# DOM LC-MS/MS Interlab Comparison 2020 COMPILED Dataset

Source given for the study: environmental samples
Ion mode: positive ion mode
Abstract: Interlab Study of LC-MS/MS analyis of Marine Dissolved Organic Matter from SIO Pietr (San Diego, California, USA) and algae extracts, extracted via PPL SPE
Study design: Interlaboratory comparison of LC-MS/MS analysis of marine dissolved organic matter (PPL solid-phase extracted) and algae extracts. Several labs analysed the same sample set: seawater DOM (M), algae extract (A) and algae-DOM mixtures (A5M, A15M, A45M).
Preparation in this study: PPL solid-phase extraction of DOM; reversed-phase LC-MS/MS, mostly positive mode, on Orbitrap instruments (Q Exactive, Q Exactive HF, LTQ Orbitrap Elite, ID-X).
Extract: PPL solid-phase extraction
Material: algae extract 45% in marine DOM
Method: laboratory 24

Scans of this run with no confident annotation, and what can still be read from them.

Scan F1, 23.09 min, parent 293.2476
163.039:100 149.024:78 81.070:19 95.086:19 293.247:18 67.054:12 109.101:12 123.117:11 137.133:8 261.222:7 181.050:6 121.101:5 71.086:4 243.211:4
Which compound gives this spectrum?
Ion formula C19H33O2+; adduct and structure open. Some main peaks are unassigned, so the spectrum may be mixed.

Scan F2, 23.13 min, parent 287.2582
237.185:100 205.159:91 187.148:74 219.211:72[C16H27+] 177.164:68 237.222:66[C16H29O+] 163.148:61 121.101:50[C9H13+] 95.086:45[C7H11+] 109.101:42[C8H13+] 135.117:40[C10H15+] 223.170:40 269.248:33[C17H33O2+] 81.070:30[C6H9+]
Which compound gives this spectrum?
Ion C17H35O3+, likely [M+H]+ of C17H34O3; structure open. Likely class: Fatty Acyls.

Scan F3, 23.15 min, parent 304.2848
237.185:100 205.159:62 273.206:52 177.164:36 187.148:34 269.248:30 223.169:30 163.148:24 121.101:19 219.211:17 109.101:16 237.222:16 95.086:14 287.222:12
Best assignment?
Ion formula C17H38NO3+; adduct and structure open. Another ion of the same compound would help confirm this. Some main peaks are unassigned, so the spectrum may be mixed.

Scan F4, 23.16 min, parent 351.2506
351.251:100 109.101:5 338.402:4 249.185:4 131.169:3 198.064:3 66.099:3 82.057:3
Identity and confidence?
Ion formula probably C19H36NaO4+. Another ion of the same compound would help confirm this.

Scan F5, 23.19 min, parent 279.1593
149.024:100[C8H5O3+] 279.158:17[precursor] 205.196:10 95.086:7[C7H11+] 123.117:6[C9H15+] 93.070:6[C7H9+] 121.101:5[C9H13+] 81.070:5[C6H9+] 57.070:4[C4H9+] 55.947:4 67.054:4 112.996:4
Identity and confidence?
Ion C16H23O4+, likely [M+H]+ of C16H22O4; structure open. Likely class: Benzene and substituted derivatives.
Structure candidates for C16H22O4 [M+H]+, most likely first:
  Dibutyl phthalate, CCCCOC(=O)c1ccccc1C(=O)OCCCC: 30%
  Diisobutyl phthalate, CC(C)COC(=O)c1ccccc1C(=O)OCC(C)C: 8%
  other: 62%

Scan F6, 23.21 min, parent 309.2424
277.217:100[C18H29O2+] 309.240:67[precursor] 99.081:46[C6H11O+] 71.086:34[C5H11+] 161.133:28[C12H17+] 151.112:25[C10H15O+] 259.206:25[C18H27O+] 121.101:24[C9H13+] 179.143:22[C12H19O+] 163.112:20[C11H15O+] 95.086:20[C7H11+] 147.117:19[C11H15+] 291.232:19[C19H31O2+] 231.212:17[C17H27+]
Best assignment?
Likely the lipid FA 18:3;O methyl ester (C19H32O3, [M+H]+).

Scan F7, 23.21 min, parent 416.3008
335.222:100[C20H31O4+] 367.248:28[C21H35O5+] 187.133:25[C10H19O3+] 101.096:24[C6H13O+] 123.081:15[C8H11O+] 69.070:15[C5H9+] 141.091:13[C8H13O2+] 95.086:12[C7H11+] 303.195:12[C19H27O3+] 137.096:11[C9H13O+] 155.107:9[C9H15O2+] 122.144:8 378.769:8 215.916:7
Which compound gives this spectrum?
Ion C22H42NO6+, likely [M+NH4]+ of C22H38O6; structure open.

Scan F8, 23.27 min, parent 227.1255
227.126:100[precursor] 177.164:16 149.133:16 135.117:16[C10H15+] 195.175:13 69.070:12[C5H9+] 81.070:11[C6H9+] 97.101:10[C7H13+] 95.086:10[C7H11+] 107.086:9[C8H11+] 83.086:9[C6H11+] 93.070:9[C7H9+] 121.101:8[C9H13+] 111.117:8[C8H15+]
Which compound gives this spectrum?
Ion C10H20NaO4+, likely [M+Na]+ of C10H20O4; structure open.
